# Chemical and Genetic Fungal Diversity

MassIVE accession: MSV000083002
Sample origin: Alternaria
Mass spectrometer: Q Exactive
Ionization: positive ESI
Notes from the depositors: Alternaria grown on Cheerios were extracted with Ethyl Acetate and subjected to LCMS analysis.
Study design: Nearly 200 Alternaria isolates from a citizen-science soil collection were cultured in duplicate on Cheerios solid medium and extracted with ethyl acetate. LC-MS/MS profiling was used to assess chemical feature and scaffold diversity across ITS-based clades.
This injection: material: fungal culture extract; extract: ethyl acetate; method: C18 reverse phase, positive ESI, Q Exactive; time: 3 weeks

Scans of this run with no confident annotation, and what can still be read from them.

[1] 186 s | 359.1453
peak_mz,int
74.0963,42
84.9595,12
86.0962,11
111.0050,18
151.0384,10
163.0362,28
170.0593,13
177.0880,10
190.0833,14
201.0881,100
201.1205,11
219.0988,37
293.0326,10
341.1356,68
Mass differences fit H2O to 341.1356. Small ions: 86.0962 C5H12N+, 74.0963 C4H12N+. No formula scored well. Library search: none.

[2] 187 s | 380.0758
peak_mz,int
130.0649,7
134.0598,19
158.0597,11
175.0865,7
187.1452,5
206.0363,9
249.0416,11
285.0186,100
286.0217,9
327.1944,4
Likely formula C14H16Cl2N2O5 ([M+NH4]+, ion C14H20Cl2N3O5+). (p = 0.75).
Assigned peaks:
m/z 130.0649 C9H8N+
m/z 134.0598 C8H8NO+
m/z 158.0597 C10H8NO+
m/z 175.0865 C10H11N2O+
m/z 206.0363 C11H9ClNO+
m/z 249.0416 C12H10ClN2O2+
m/z 285.0186 C12H11Cl2N2O2+ (C2H9NO3 lost)
Chance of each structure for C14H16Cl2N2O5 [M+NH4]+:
CC(=O)OCC(NC(=O)C(Cl)Cl)C(O)c1ccc(C(N)=O)cc1 (in silico) 0.13
CC(=O)OCC(NC(=O)C(Cl)Cl)C(O)c1ccc(NC=O)cc1 (in silico) 0.03
not listed 0.84

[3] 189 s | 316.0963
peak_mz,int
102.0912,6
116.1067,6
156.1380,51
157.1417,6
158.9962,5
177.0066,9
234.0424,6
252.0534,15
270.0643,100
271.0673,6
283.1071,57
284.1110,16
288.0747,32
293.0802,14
Small ions: 116.1067 C6H14NO+, 102.0912 C5H12NO+. No formula scored well. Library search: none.

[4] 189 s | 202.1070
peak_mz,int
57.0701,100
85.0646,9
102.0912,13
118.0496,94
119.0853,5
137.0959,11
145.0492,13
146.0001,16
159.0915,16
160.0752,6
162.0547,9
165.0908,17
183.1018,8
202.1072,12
Tentative composition C9H16NO4+. (p = 0.78).
Assigned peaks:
m/z 57.0701 C4H9+
m/z 85.0646 C5H9O+
m/z 102.0912 C5H12NO+
m/z 118.0496 C4H8NO3+ (C5H8O lost)
m/z 145.0492 C6H9O4+ (C3H7N lost)
m/z 202.1072 precursor

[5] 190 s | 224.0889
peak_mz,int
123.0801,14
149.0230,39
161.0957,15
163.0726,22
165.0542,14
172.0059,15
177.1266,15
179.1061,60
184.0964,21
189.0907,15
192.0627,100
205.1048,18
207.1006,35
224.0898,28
Tentative composition C9H15NNaO4+. A better scan would help confirm this.

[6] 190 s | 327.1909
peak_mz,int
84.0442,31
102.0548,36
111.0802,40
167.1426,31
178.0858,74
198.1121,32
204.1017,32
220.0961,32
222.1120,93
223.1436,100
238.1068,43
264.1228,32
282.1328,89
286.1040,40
Mass differences fit C2H7N to 282.1328. Small ions: 167.1426 C11H19O+, 111.0802 C7H11O+, 102.0548 C4H8NO2+, 84.0442 C4H6NO+. Formula candidates: C16H27N2O5+, score 0.41. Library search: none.

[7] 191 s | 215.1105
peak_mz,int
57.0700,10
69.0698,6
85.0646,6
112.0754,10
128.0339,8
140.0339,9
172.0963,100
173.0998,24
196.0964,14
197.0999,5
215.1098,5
Likely formula C10H15NO4 ([M+H]+, ion C10H16NO4+). The selected precursor is its M+1 isotope peak. (p = 0.88)

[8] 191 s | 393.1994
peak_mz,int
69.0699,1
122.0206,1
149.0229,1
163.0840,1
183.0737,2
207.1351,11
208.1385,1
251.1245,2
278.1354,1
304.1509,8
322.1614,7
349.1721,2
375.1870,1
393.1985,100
Tentative composition C18H30N2NaO6+. (p = 0.82).
Assigned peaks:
m/z 69.0699 C5H9+
m/z 122.0206 C4H5NNaO2+
m/z 149.0229 C8H5O3+
m/z 163.0840 C7H12N2NaO+
m/z 183.0737 C6H12N2NaO3+
m/z 207.1351 C11H20NaO2+
m/z 251.1245 C12H20NaO4+
m/z 278.1354 C13H21NNaO4+
m/z 304.1509 C15H23NNaO4+ (C3H7NO2 lost)
m/z 322.1614 C15H25NNaO5+ (C3H5NO lost)
m/z 349.1721 C16H26N2NaO5+ (C2H4O lost)
m/z 375.1870 C18H28N2NaO5+ (H2O lost)
m/z 393.1985 precursor

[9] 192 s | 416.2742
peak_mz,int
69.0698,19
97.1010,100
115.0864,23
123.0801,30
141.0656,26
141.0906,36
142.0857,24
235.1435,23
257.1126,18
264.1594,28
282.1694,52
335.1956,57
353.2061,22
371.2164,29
Mass differences fit C2H7N to 371.2164. Small ions: 142.0857 C7H12NO2+, 141.0906 C8H13O2+, 141.0656 C6H9N2O2+, 123.0801 C8H11O+, 115.0864 C5H11N2O+, 97.1010 C7H13+, 69.0698 C5H9+. Formula candidates: C20H38N3O6+, score 0.46. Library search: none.

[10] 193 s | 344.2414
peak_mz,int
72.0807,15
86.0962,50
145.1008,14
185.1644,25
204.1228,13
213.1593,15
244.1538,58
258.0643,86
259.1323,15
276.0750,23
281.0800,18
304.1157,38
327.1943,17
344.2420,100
Tentative composition C18H34NO5+. A better scan would help confirm this.

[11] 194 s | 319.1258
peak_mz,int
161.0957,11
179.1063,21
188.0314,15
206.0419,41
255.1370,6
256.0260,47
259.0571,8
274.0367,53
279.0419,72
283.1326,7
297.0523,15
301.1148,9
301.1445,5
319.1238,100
Likely formula C14H20N2O5 ([M+Na]+, ion C14H20N2NaO5+).

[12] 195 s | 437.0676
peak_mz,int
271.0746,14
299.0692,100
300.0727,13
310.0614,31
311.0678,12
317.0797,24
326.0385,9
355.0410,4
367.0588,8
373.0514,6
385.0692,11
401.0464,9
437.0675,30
Formula candidates: C15H21N2O9S2+, score 0.22. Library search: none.

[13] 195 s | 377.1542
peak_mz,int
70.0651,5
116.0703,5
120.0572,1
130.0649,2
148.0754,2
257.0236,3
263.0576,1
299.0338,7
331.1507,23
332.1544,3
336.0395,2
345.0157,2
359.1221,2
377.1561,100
Small ions: 130.0649 C9H8N+, 116.0703 C5H10NO2+, 70.0651 C4H8N+. No formula scored well. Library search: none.

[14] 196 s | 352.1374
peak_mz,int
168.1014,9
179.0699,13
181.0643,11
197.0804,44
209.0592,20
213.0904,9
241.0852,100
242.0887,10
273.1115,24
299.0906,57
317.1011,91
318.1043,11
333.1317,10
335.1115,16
Likely formula C17H18O7 ([M+NH4]+, ion C17H22NO7+). (p = 0.90).
Assigned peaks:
m/z 168.1014 C9H14NO2+
m/z 179.0699 C10H11O3+
m/z 181.0643 C13H9O+
m/z 197.0804 C10H13O4+
m/z 209.0592 C14H9O2+
m/z 213.0904 C14H13O2+
m/z 241.0852 C15H13O3+
m/z 273.1115 C16H17O4+ (CH5NO3 lost)
m/z 299.0906 C17H15O5+ (2 H2O + NH3 lost)
m/z 317.1011 C17H17O6+ (H2O + NH3 lost)
m/z 335.1115 C17H19O7+ (NH3 lost)

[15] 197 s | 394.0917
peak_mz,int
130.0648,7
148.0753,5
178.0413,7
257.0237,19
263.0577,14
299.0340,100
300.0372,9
Likely formula C15H18Cl2N2O5 ([M+NH4]+, ion C15H22Cl2N3O5+). (p = 0.82).
Assigned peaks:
m/z 130.0648 C9H8N+
m/z 148.0753 C9H10NO+
m/z 178.0413 C10H9ClN+
m/z 257.0237 C11H11Cl2N2O+
m/z 263.0577 C13H12ClN2O2+
m/z 299.0340 C13H13Cl2N2O2+ (C2H9NO3 lost)
Chance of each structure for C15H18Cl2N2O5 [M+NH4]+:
CC(=O)Nc1ccc(C(O)C(COC(C)=O)NC(=O)C(Cl)Cl)cc1 (in silico) 0.20
not listed 0.80

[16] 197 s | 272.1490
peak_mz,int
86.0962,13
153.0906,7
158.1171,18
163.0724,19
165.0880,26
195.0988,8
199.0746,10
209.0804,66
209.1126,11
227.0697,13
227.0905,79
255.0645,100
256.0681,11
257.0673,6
Tentative composition C13H22NO5+. A better scan would help confirm this.

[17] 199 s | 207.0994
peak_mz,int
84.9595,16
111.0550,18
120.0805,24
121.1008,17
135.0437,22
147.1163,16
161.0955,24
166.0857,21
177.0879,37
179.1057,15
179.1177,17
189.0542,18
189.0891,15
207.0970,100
Mass differences fit H2O to 189.0891, CO to 179.1057, CH2O to 177.0879. Small ions: 147.1163 C11H15+, 121.1008 C9H13+. No formula scored well. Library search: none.

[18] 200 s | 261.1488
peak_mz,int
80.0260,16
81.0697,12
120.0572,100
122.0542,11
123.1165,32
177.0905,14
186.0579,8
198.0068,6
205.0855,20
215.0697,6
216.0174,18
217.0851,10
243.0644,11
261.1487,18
Tentative composition C16H21O3+. A better scan would help confirm this. (p = 0.73).
Assigned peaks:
m/z 80.0260 C5H4O+•
m/z 81.0697 C6H9+
m/z 120.0572 C8H8O+•
m/z 123.1165 C9H15+
m/z 177.0905 C11H13O2+ (C5H8O lost)
m/z 205.0855 C12H13O3+ (C4H8 lost)
m/z 217.0851 C13H13O3+ (C3H8 lost)
m/z 261.1487 precursor

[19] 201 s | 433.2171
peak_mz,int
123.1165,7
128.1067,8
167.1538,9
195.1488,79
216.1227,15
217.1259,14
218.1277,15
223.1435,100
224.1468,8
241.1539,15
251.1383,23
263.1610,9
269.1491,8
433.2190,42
Small ions: 167.1538 C10H19N2+, 128.1067 C7H14NO+, 123.1165 C9H15+. Formula candidates: C20H37N2O4S2+, score 0.10. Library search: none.

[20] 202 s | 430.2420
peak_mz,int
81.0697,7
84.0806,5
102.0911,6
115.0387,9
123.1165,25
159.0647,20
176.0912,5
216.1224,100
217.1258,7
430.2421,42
[M+H]+ of C21H35NO8, probably COC(=O)CCC(=O)OCCN1C(C)(C)CC(OC(=O)CCC(=O)OC)CC1(C)C. Likely class: Carboxylic acids and derivatives. (p = 0.78).
Assigned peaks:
m/z 81.0697 C6H9+
m/z 84.0806 C5H10N+ tetrahydropyridinium (piperidine type)
m/z 102.0911 C5H12NO+
m/z 115.0387 C5H7O3+
m/z 123.1165 C9H15+
m/z 159.0647 C7H11O4+
m/z 176.0912 C7H14NO4+
m/z 216.1224 C10H18NO4+
m/z 430.2421 precursor
Chance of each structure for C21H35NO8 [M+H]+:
COC(=O)CCC(=O)OCCN1C(C)(C)CC(OC(=O)CCC(=O)OC)CC1(C)C 0.78
not listed 0.22

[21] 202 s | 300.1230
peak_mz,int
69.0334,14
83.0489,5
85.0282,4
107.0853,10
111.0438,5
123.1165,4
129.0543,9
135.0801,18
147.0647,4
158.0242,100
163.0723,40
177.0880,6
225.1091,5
Tentative composition C17H18NO4+. The call may need more than this one scan. (p = 0.50).
Assigned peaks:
m/z 69.0334 C4H5O+
m/z 83.0489 C5H7O+
m/z 85.0282 C4H5O2+
m/z 107.0853 C8H11+
m/z 111.0438 C6H7O2+
m/z 129.0543 C6H9O3+
m/z 135.0801 C9H11O+
m/z 147.0647 C6H11O4+

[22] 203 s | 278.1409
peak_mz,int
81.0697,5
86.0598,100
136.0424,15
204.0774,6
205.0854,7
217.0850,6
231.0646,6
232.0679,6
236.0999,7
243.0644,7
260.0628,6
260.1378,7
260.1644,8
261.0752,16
Small ions: 86.0598 C4H8NO+, 81.0697 C6H9+. No formula scored well. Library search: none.

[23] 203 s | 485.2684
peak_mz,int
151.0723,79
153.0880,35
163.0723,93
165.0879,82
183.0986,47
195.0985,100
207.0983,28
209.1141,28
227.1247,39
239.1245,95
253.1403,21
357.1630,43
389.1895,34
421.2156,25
No formula scored well. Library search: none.

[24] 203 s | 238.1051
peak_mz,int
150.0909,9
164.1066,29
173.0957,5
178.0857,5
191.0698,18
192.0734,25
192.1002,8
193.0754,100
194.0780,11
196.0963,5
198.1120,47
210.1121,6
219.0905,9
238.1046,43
Small ions: 164.1066 C10H14NO+, 150.0909 C9H12NO+. No formula scored well. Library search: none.

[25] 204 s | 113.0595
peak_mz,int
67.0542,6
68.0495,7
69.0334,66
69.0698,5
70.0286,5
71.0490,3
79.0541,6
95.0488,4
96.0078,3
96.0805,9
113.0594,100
[M+H-H2O]+ of C6H10O3; best candidate, uncertain: (Hydroxyethyl)methacrylate, C=C(C)C(=O)OCCO. (p = 0.67).
Assigned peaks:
m/z 67.0542 C5H7+ (CH2O2 lost)
m/z 69.0334 C4H5O+ (C2H4O lost)
m/z 69.0698 C5H9+ (CO2 lost)
m/z 71.0490 C4H7O+ (C2H2O lost)
m/z 95.0488 C6H7O+ (H2O lost)
m/z 113.0594 precursor
Chance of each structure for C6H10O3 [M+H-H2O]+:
(Hydroxyethyl)methacrylate, C=C(C)C(=O)OCCO 0.67
not listed 0.33

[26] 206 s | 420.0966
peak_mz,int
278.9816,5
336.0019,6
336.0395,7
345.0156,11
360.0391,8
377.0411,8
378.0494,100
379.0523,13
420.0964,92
Likely iron adduct ion: FeC18H24N2O6+. (p = 0.83)

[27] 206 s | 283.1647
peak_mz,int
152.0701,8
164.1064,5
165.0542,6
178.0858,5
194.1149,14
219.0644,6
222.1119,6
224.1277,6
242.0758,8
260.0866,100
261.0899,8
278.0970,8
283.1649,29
Tentative composition C14H23N2O4+. Another ion of the same compound would help confirm this. Some main peaks are unassigned, so the spectrum may be mixed.

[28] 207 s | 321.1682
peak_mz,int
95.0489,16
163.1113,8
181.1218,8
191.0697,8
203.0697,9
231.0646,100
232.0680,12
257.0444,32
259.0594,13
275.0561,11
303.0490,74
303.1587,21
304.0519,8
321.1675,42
The ion is C18H25O5+. A better scan would help confirm this. Some main peaks are unassigned, so the spectrum may be mixed.

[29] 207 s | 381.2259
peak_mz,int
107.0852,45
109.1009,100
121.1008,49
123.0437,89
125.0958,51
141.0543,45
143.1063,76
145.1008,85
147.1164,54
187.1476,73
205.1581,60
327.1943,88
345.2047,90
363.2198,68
Mass differences fit 2 H2O to 345.2047, 3 H2O to 327.1943. Small ions: 147.1164 C11H15+, 145.1008 C11H13+, 143.1063 C8H15O2+, 141.0543 C7H9O3+, 125.0958 C8H13O+, 123.0437 C7H7O2+, 121.1008 C9H13+, 109.1009 C8H13+, 107.0852 C8H11+. No formula scored well. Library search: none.
